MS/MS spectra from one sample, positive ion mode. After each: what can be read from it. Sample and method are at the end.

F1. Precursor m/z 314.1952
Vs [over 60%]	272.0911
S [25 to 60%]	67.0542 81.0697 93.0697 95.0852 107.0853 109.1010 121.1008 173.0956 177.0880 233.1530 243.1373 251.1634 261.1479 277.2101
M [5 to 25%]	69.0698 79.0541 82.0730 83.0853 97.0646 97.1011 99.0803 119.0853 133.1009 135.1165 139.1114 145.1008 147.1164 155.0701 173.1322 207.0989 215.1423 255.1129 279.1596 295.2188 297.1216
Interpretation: Likely formula C16H24O5 ([M+NH4]+, ion C16H28NO5+). A better scan would help confirm this. Confidence 0.92. It comes off at 4.3 min.
Peaks:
  m/z 261.1479 C16H21O3+ (2 H2O + NH3 lost)
  m/z 251.1634 C15H23O3+ (CH5NO2 lost)
  m/z 243.1373 C16H19O2+ (H9NO3 lost)
  m/z 233.1530 C15H21O2+ (CH7NO3 lost)
  m/z 215.1423 C15H19O+ (CH9NO4 lost)
  m/z 173.1322 C13H17+
  m/z 155.0701 C8H11O3+
  m/z 147.1164 C11H15+
  m/z 145.1008 C11H13+
  m/z 139.1114 C9H15O+
  m/z 135.1165 C10H15+
  m/z 119.0853 C9H11+
  m/z 109.1010 C8H13+
  m/z 107.0853 C8H11+
  m/z 99.0803 C6H11O+
  m/z 97.1011 C7H13+
  m/z 97.0646 C6H9O+
  m/z 95.0852 C7H11+
  m/z 93.0697 C7H9+
  m/z 83.0853 C6H11+
  m/z 81.0697 C6H9+
  m/z 79.0541 C6H7+
  m/z 69.0698 C5H9+
  m/z 67.0542 C5H7+

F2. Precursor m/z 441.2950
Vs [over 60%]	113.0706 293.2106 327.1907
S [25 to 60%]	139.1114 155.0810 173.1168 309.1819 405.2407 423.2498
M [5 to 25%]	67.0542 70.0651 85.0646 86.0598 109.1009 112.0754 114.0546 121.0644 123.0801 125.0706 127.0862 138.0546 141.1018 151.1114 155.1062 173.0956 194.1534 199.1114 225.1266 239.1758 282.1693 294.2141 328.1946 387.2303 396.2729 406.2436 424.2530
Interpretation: Best ion formula, uncertain: C23H41N2O6+. Another ion of the same compound would help confirm this. Confidence 0.60. It comes off at 4.3 min.
Peaks:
  m/z 396.2729 C22H38NO5+ (CH3NO lost)
  m/z 327.1907 C16H27N2O5+
  m/z 293.2106 C18H29O3+
  m/z 282.1693 C15H24NO4+
  m/z 239.1758 C13H23N2O2+
  m/z 225.1266 C16H17O+
  m/z 199.1114 C14H15O+
  m/z 194.1534 C12H20NO+
  m/z 173.1168 C9H17O3+
  m/z 173.0956 C12H13O+
  m/z 155.1062 C9H15O2+
  m/z 155.0810 C7H11N2O2+
  m/z 151.1114 C10H15O+
  m/z 141.1018 C7H13N2O+
  m/z 139.1114 C9H15O+
  m/z 138.0546 C7H8NO2+
  m/z 127.0862 C6H11N2O+
  m/z 125.0706 C6H9N2O+
  m/z 123.0801 C8H11O+
  m/z 121.0644 C8H9O+
  m/z 114.0546 C5H8NO2+
  m/z 113.0706 C5H9N2O+
  m/z 112.0754 C6H10NO+
  m/z 109.1009 C8H13+
  m/z 86.0598 C4H8NO+
  m/z 85.0646 C5H9O+
  m/z 70.0651 C4H8N+
  m/z 67.0542 C5H7+

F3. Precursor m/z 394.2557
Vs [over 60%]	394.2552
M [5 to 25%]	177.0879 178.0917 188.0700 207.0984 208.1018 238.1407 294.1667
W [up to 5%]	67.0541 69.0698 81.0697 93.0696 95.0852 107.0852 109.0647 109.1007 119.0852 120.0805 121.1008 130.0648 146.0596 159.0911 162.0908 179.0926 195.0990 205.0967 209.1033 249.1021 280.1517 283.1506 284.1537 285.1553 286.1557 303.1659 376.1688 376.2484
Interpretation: Likely formula C20H37NO5 ([M+Na]+, ion C20H37NNaO5+). A better scan would help confirm this. Confidence 0.77. It comes off at 4.4 min.
Peaks:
  m/z 394.2552 C20H37NNaO5+ (precursor)
  m/z 294.1667 C14H25NNaO4+
  m/z 283.1506 C13H24NaO5+
  m/z 238.1407 C11H21NNaO3+
  m/z 209.1033 C11H15NO3+•
  m/z 207.0984 C10H16NaO3+
  m/z 195.0990 C9H16NaO3+
  m/z 177.0879 C9H14NaO2+
  m/z 162.0908 C10H12NO+
  m/z 146.0596 C9H8NO+
  m/z 130.0648 C9H8N+
  m/z 120.0805 C8H10N+
  m/z 119.0852 C9H11+
  m/z 109.1007 C8H13+
  m/z 109.0647 C7H9O+
  m/z 107.0852 C8H11+
  m/z 95.0852 C7H11+
  m/z 93.0696 C7H9+
  m/z 81.0697 C6H9+
  m/z 67.0541 C5H7+

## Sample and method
Sample origin: Alternaria
Mass spectrometer: Q Exactive
Extract: ethyl acetate
Material: fungal culture extract
Method: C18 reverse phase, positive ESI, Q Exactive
Time: 3 weeks
Title: Chemical and Genetic Fungal Diversity
